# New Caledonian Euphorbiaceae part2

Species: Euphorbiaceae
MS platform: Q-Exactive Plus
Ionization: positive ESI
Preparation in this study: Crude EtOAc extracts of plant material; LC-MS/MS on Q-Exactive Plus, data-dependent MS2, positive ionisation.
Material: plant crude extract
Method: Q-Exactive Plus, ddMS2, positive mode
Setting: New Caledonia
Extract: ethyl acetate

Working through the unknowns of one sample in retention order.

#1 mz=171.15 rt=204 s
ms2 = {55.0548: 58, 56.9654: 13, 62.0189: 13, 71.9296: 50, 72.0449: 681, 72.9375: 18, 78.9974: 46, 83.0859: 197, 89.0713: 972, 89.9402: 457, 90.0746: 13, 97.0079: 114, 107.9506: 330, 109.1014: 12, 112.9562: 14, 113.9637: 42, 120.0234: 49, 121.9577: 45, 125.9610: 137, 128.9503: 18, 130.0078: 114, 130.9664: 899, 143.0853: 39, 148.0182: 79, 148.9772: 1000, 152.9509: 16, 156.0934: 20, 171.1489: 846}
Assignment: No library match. No confident formula. Small ions: 89.0713 C3H9N2O+, 83.0859 C6H11+, 72.0449 C3H6NO+.

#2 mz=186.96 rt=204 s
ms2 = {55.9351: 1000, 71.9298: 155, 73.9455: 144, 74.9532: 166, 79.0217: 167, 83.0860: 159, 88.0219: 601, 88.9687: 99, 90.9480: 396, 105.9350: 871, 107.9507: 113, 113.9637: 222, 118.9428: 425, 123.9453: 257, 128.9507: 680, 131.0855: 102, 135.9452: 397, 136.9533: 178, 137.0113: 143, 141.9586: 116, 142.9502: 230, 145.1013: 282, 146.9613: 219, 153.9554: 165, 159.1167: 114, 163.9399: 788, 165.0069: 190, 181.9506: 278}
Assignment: Likely inorganic or metal-containing ion.

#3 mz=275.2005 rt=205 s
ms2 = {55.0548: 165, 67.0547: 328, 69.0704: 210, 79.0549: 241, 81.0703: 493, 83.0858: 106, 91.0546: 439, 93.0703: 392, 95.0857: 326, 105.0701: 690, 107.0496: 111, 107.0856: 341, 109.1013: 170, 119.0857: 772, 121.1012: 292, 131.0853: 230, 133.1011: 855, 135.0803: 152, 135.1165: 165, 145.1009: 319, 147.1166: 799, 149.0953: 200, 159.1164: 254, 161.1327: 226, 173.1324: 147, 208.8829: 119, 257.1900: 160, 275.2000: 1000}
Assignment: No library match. No confident formula. Small ions: 173.1324 C13H17+, 161.1327 C12H17+, 135.0803 C9H11O+, 131.0853 C10H11+, 119.0857 C9H11+, 109.1013 C8H13+, 107.0856 C8H11+, 107.0496 C7H7O+, 105.0701 C8H9+, 95.0857 C7H11+, 93.0703 C7H9+, 91.0546 C7H7+, 83.0858 C6H11+, 81.0703 C6H9+, 69.0704 C5H9+, 67.0547 C5H7+. Possible markers: 91.0546 (benzyl or tropylium).

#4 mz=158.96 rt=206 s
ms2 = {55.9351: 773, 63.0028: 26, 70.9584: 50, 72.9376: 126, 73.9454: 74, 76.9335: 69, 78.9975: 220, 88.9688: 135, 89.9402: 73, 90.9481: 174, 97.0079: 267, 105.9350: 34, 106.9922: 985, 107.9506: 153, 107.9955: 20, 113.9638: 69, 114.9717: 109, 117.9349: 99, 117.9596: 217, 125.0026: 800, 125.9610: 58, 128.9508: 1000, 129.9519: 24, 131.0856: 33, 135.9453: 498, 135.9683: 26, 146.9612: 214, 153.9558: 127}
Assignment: Likely inorganic or metal-containing ion.

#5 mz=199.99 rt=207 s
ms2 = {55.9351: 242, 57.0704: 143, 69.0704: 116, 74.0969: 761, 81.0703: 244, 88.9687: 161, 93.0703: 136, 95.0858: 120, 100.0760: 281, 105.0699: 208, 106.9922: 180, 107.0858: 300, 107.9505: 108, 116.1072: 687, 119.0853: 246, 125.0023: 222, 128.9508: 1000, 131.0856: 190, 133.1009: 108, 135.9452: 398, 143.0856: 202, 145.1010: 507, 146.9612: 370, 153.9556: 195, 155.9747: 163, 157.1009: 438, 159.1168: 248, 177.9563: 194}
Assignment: Likely iron adduct ion: FeC4H13O3Cl+. A better scan would help confirm this.

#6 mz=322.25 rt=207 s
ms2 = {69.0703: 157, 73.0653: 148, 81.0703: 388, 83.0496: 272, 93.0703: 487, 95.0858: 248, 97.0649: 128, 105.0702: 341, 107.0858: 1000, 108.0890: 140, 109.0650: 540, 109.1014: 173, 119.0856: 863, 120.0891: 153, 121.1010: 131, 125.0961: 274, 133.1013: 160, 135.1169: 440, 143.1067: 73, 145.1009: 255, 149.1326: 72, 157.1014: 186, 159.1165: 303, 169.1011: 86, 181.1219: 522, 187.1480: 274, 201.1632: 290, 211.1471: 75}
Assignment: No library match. No confident formula. Small ions: 157.1014 C12H13+, 149.1326 C11H17+, 143.1067 C8H15O2+, 125.0961 C8H13O+, 119.0856 C9H11+, 109.1014 C8H13+, 109.0650 C7H9O+, 107.0858 C8H11+, 105.0702 C8H9+, 97.0649 C6H9O+, 95.0858 C7H11+, 93.0703 C7H9+, 83.0496 C5H7O+, 81.0703 C6H9+, 73.0653 C4H9O+, 69.0703 C5H9+.

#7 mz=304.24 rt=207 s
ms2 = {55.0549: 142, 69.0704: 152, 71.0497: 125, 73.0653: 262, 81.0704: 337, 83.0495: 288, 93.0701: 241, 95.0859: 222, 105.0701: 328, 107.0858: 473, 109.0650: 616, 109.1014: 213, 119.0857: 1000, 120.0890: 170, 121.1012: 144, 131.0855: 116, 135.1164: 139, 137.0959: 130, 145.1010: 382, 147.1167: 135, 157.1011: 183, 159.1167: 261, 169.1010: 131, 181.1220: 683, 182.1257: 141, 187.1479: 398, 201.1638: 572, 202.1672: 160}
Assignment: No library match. No confident formula. Small ions: 159.1167 C12H15+, 157.1011 C12H13+, 147.1167 C11H15+, 145.1010 C11H13+, 137.0959 C9H13O+, 131.0855 C10H11+, 119.0857 C9H11+, 109.1014 C8H13+, 109.0650 C7H9O+, 107.0858 C8H11+, 105.0701 C8H9+, 95.0859 C7H11+, 93.0701 C7H9+, 83.0495 C5H7O+, 81.0704 C6H9+, 73.0653 C4H9O+, 71.0497 C4H7O+, 69.0704 C5H9+.

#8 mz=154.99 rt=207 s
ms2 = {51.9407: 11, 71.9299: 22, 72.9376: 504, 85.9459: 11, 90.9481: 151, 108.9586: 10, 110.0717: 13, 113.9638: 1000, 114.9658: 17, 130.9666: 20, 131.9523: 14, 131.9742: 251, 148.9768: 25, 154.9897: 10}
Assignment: Likely inorganic or metal-containing ion.

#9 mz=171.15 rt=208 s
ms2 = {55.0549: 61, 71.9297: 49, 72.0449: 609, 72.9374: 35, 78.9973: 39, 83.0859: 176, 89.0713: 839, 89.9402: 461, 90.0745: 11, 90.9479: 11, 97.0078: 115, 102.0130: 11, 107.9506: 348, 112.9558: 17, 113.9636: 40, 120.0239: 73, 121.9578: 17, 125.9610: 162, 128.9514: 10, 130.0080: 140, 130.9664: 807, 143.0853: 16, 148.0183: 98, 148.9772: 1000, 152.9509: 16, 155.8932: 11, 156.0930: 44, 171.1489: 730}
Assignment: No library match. No confident formula. Small ions: 89.0713 C3H9N2O+, 83.0859 C6H11+, 72.0449 C3H6NO+.

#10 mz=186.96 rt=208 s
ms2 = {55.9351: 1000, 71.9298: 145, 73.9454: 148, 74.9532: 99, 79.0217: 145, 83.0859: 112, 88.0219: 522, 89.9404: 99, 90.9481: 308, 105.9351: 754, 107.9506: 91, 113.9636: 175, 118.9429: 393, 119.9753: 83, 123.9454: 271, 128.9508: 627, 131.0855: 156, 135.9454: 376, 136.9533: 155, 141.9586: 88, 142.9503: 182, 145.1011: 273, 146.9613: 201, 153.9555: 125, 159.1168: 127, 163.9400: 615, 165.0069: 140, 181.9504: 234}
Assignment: Likely inorganic or metal-containing ion.

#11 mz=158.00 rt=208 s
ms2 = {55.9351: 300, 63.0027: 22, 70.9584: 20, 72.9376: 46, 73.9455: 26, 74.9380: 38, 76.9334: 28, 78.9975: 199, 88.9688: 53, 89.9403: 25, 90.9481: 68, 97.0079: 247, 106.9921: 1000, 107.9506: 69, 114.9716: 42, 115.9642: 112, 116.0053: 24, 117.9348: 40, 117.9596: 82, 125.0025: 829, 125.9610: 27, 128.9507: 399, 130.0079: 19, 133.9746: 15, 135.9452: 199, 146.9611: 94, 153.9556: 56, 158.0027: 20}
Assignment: Likely inorganic or metal-containing ion.

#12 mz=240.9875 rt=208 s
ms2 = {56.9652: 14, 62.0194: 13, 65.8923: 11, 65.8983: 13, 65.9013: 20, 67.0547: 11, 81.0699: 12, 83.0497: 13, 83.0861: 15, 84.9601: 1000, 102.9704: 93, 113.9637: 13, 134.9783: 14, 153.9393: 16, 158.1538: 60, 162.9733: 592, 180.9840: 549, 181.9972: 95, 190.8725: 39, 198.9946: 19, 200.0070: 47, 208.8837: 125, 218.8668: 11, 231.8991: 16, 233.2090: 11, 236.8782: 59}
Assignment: Likely inorganic or metal-containing ion.

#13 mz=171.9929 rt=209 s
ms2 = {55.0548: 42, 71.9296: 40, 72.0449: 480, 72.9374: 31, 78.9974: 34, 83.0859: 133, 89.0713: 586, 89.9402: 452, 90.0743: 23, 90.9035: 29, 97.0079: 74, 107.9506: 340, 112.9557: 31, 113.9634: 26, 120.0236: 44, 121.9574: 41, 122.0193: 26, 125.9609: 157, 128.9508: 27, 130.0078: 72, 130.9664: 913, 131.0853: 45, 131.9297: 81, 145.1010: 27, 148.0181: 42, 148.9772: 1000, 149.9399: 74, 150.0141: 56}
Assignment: Likely inorganic or metal-containing ion.

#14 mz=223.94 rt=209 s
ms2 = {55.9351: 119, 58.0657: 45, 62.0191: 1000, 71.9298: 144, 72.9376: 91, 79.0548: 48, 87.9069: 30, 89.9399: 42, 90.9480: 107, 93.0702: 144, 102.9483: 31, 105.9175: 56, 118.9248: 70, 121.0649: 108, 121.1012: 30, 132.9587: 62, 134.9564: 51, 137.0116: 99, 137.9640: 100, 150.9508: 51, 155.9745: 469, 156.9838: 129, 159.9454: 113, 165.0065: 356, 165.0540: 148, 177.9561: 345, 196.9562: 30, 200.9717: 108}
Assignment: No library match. No confident formula.

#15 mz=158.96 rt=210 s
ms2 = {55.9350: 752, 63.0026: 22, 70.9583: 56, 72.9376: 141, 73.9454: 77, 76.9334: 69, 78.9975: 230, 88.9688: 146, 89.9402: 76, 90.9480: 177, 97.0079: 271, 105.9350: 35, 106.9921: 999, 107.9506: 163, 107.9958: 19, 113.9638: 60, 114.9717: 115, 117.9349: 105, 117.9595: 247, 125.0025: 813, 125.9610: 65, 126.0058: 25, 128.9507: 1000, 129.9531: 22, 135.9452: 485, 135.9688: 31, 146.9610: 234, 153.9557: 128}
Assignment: Likely inorganic or metal-containing ion.

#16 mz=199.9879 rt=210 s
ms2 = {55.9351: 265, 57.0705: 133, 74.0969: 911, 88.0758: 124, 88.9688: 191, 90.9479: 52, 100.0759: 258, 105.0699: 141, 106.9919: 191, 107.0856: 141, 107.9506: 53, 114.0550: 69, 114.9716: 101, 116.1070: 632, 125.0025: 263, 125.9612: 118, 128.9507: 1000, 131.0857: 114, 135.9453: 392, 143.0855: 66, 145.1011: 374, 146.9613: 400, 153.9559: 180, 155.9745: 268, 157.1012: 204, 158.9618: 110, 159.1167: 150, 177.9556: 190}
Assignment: Likely iron adduct ion: FeC5H8N2O3+.

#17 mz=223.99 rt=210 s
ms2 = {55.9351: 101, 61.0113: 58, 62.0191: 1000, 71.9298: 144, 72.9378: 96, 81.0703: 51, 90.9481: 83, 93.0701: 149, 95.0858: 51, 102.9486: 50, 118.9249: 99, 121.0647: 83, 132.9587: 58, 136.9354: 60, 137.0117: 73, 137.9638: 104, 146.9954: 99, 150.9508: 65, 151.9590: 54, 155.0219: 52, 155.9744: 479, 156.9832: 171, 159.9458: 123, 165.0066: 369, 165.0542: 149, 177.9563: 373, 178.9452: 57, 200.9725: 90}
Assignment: Likely inorganic or metal-containing ion. A better scan would help confirm this.

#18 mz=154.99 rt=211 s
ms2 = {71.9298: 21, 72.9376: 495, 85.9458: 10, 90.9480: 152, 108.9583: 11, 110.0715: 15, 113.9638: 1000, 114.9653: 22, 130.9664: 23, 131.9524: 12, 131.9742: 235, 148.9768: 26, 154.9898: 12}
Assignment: Likely inorganic or metal-containing ion.

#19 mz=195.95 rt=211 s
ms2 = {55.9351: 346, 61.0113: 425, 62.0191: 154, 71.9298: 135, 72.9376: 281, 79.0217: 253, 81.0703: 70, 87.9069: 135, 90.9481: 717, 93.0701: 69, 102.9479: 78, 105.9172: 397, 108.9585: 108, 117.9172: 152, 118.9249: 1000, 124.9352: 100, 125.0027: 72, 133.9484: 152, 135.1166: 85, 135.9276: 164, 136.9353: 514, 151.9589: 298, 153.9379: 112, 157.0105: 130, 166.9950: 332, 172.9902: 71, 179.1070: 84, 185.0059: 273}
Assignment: Likely inorganic or metal-containing ion.
